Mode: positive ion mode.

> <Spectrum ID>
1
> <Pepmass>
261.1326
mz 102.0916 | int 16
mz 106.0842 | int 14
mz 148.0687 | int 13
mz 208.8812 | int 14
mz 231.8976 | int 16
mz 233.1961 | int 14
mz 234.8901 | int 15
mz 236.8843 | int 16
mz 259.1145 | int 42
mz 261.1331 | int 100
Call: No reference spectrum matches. No formula scored well. RT 248 s.

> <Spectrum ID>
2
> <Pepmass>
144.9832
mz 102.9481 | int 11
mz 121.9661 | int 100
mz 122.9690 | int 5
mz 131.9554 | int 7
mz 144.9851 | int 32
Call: Tentative composition C5H2N2NaS+. This scan alone may not settle the call. Some main peaks are unassigned, so the spectrum may be mixed. RT 379 s.

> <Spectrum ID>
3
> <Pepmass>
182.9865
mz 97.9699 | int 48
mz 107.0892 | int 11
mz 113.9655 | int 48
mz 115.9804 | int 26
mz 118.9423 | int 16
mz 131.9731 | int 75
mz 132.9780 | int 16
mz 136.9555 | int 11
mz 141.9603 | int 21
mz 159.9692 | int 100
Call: Reads as inorganic or metal-containing ion. RT 190 s.

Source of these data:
MS platform: maXis
Sample: run type: blank
Title: AMG 500 09202016
